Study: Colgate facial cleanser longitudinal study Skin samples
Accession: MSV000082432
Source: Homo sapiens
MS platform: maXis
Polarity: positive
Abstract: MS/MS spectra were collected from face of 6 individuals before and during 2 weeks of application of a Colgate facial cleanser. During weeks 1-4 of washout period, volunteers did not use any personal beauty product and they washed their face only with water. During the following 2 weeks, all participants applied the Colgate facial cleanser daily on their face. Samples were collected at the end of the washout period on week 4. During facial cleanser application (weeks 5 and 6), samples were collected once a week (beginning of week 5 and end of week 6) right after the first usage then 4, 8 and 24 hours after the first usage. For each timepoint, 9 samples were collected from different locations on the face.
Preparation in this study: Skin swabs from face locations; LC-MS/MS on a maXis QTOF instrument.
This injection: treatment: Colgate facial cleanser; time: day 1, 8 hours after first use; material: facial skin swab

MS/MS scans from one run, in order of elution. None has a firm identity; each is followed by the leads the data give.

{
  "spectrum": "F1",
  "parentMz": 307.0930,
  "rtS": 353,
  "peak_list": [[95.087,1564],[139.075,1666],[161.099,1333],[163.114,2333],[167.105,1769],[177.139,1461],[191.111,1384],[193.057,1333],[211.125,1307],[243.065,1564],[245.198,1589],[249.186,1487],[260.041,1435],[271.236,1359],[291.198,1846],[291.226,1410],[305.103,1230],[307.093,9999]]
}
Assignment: Tentative composition C17H16NaO4+. A better scan would help confirm this. Much of the strong signal is not assigned to this ion.

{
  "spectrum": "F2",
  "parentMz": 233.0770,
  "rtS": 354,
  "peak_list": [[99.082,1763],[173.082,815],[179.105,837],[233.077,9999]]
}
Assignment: Tentative composition C11H14NaO4+. A better scan would help confirm this.

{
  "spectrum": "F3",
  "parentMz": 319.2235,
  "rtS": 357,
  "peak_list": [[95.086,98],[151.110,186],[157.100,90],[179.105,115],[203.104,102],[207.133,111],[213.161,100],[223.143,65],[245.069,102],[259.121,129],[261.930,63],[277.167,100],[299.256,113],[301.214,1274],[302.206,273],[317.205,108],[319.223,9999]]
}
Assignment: C18H32NaO3+; most likely C18H32O3 as [M+Na]+. No structure assigned.
Peak assignments: 319.223 C18H32NaO3+ (precursor); 301.214 C18H30NaO2+ loss of H2O; 203.104 C11H16NaO2+; 157.100 C12H13+; 95.086 C7H11+

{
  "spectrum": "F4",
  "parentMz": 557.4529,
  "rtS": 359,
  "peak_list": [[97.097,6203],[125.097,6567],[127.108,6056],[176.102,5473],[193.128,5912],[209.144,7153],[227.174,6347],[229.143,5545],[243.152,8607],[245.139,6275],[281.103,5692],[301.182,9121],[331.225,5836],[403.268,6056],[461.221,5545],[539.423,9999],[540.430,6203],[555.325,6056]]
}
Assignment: Tentative composition C36H61O4+. A better scan would help confirm this. Much of the strong signal is not assigned to this ion.

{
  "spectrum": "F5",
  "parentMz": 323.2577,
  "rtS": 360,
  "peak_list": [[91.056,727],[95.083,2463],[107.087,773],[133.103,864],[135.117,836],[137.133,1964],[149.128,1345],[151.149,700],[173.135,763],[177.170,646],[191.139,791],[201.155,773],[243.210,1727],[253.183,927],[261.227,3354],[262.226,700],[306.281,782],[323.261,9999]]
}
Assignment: Small ions: 151.149 C11H19+, 137.133 C10H17+, 135.117 C10H15+. No formula scored well. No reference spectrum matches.

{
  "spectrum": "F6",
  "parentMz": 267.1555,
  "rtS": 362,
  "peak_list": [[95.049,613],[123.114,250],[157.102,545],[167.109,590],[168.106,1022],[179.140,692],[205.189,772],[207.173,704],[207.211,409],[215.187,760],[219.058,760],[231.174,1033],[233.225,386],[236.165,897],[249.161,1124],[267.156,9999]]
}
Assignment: Tentative composition C13H24NaO4+. A better scan would help confirm this.

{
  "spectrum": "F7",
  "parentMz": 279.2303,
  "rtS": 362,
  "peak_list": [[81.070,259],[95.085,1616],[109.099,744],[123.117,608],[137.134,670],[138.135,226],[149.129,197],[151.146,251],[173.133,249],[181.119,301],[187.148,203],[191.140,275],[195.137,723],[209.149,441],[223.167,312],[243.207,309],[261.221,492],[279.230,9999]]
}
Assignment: The ion is C18H31O2+. A better scan would help confirm this.

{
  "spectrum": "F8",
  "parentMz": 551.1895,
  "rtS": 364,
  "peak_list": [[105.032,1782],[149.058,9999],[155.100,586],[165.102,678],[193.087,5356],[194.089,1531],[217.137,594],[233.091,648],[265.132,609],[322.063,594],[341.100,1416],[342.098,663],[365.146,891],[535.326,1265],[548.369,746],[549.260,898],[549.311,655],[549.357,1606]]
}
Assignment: The ion is C30H31O10+. A better scan would help confirm this. Much of the strong signal is not assigned to this ion.

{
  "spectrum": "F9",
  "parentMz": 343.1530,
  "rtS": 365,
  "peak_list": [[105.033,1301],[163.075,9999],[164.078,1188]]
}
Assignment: [M+H]+ of C20H22O5; best candidate, uncertain: Di(propylene glycol) dibenzoate, CC(COCC(C)OC(=O)c1ccccc1)OC(=O)c1ccccc1. Likely class: Benzene and substituted derivatives.
Peak assignments: 163.075 C10H11O2+; 105.033 C7H5O+
Chance of each structure for C20H22O5 [M+H]+: 61% Di(propylene glycol) dibenzoate, CC(COCC(C)OC(=O)c1ccccc1)OC(=O)c1ccccc1; 11% 2-(2-benzoyloxypropoxy)propyl benzoate, CC(COC(=O)c1ccccc1)OCC(C)OC(=O)c1ccccc1; 10% 3-(3-benzoyloxypropoxy)propyl benzoate, O=C(OCCCOCCCOC(=O)c1ccccc1)c1ccccc1; 9% 2-(1-benzoyloxypropan-2-yloxy)propyl benzoate, CC(COC(=O)c1ccccc1)OC(C)COC(=O)c1ccccc1; 9% not listed

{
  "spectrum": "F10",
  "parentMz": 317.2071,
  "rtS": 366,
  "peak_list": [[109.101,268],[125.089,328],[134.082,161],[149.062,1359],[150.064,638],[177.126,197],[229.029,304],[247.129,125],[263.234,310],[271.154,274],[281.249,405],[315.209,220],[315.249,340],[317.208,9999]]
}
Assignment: Tentative composition C18H30NaO3+. A better scan would help confirm this.

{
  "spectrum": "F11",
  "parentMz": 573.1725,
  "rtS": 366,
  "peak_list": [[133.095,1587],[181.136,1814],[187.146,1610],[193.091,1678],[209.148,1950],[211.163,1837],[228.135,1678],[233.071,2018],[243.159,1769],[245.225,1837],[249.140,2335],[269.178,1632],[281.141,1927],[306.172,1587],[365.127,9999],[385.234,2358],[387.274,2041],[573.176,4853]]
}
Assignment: The ion is C30H30NaO10+. Another ion of the same compound would help confirm this. Much of the strong signal is not assigned to this ion.

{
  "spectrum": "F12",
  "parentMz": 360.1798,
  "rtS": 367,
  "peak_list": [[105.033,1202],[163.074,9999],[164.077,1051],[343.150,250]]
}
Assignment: [M+NH4]+ of C20H22O5; best candidate, uncertain: Di(propylene glycol) dibenzoate, CC(COCC(C)OC(=O)c1ccccc1)OC(=O)c1ccccc1. Likely class: Benzene and substituted derivatives.
Peak assignments: 163.074 C10H11O2+; 105.033 C7H5O+
Chance of each structure for C20H22O5 [M+NH4]+: 63% Di(propylene glycol) dibenzoate, CC(COCC(C)OC(=O)c1ccccc1)OC(=O)c1ccccc1; 14% 2-(2-benzoyloxypropoxy)propyl benzoate, CC(COC(=O)c1ccccc1)OCC(C)OC(=O)c1ccccc1; 6% 2-(1-benzoyloxypropan-2-yloxy)propyl benzoate, CC(COC(=O)c1ccccc1)OC(C)COC(=O)c1ccccc1; 4% 3-(3-benzoyloxypropoxy)propyl benzoate, O=C(OCCCOCCCOC(=O)c1ccccc1)c1ccccc1; 13% not listed

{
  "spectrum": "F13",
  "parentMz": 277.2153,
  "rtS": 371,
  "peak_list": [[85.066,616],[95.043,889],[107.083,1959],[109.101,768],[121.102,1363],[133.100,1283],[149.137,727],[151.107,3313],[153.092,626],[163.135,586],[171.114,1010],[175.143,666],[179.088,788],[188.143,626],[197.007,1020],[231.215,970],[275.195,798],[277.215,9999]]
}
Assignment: Tentative composition C18H29O2+.

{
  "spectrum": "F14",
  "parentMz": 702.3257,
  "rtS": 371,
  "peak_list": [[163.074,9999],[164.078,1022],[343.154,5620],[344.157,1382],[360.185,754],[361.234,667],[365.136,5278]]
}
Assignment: Tentatively Di(propylene glycol) dibenzoate, CC(COCC(C)OC(=O)c1ccccc1)OC(=O)c1ccccc1 or a related isomer (C20H22O5, [2M+NH4]+). Another ion of the same compound would help confirm this.
Peak assignments: 365.136 C22H21O5+; 361.234 C22H33O4+; 360.185 C13H30NO10+; 343.154 C20H23O5+; 163.074 C10H11O2+

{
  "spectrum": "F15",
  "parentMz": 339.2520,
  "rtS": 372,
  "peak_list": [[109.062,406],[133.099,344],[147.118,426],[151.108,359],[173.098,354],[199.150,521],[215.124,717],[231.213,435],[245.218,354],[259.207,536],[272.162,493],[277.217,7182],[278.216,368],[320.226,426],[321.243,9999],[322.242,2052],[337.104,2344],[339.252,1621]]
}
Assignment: C20H35O4+; most likely C20H34O4 as [M+H]+. No structure assigned.
Peak assignments: 339.252 C20H35O4+ (precursor); 321.243 C20H33O3+ loss of H2O; 277.217 C18H29O2+ loss of C2H6O2; 259.207 C18H27O+ loss of C2H8O3

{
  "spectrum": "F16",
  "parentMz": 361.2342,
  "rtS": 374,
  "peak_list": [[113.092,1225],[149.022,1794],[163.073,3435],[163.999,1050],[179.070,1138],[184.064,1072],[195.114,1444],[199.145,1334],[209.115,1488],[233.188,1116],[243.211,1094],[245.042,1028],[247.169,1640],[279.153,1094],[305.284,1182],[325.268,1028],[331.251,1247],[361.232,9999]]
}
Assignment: Tentative composition C20H34NaO4+.

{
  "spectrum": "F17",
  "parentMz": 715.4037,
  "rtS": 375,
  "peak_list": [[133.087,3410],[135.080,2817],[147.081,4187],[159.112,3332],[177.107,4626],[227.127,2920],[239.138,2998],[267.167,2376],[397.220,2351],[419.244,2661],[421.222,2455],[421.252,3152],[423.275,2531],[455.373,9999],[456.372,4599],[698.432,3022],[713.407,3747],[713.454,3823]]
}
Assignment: Tentative composition C40H59O11+.

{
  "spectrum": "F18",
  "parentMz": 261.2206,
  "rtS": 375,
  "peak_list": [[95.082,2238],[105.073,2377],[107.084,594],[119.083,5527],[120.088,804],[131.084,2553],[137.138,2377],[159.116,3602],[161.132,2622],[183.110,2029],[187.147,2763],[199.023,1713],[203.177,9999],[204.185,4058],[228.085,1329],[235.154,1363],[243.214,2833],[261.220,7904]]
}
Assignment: Tentative composition C18H29O+.

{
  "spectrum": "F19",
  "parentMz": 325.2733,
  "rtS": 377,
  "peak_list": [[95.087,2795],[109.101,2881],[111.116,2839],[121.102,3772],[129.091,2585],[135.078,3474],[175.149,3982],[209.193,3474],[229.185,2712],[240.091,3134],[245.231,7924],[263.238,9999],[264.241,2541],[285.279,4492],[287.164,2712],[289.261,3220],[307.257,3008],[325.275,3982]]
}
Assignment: Tentative composition C20H37O3+. Much of the strong signal is not assigned to this ion.

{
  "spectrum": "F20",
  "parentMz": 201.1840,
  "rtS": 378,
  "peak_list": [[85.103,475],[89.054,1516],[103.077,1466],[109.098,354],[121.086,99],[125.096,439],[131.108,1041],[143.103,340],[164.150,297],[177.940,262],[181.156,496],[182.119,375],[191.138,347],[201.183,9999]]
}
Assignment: C12H25O2+; most likely C12H24O2 as [M+H]+. No structure assigned.

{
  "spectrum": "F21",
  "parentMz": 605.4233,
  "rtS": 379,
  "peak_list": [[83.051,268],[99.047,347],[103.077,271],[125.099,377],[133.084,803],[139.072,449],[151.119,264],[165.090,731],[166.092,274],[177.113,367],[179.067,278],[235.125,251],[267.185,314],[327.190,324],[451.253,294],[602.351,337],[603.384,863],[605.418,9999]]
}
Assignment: Tentative composition C30H62NaO10+.

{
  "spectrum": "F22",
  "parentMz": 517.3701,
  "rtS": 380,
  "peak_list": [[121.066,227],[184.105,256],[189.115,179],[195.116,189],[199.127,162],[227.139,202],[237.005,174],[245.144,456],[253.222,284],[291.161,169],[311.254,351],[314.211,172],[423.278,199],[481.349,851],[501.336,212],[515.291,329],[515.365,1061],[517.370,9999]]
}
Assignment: Tentative composition C26H54NaO8+. Another ion of the same compound would help confirm this.

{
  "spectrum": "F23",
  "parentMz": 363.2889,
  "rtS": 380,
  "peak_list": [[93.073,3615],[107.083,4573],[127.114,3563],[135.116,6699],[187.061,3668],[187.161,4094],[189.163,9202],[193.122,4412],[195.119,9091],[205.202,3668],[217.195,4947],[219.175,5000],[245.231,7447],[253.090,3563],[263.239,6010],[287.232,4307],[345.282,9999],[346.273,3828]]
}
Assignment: The ion is C23H39O3+. Much of the strong signal is not assigned to this ion.

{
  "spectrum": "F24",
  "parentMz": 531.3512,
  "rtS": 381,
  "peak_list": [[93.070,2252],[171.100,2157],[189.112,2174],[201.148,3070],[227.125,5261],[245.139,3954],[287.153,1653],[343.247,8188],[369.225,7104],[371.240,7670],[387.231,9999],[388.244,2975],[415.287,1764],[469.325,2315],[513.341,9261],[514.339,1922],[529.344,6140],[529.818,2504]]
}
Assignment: Mass differences fit H2O to 513.341. Small ions: 93.070 C7H9+. Tentative formulas, best first: C29H47N4O5+ (79% of fragment height). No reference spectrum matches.

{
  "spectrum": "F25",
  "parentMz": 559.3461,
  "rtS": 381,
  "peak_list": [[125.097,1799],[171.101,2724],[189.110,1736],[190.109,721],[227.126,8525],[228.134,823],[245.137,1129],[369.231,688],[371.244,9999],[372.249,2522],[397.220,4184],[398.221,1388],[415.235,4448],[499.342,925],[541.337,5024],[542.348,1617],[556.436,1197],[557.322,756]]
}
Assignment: Tentative composition C29H51O10+.
Peak assignments: 541.337 C29H49O9+ loss of H2O; 415.235 C21H35O8+; 397.220 C21H33O7+; 371.244 C20H35O6+; 245.137 C12H21O5+; 227.126 C12H19O4+; 189.110 C9H17O4+; 171.101 C9H15O3+; 125.097 C8H13O+
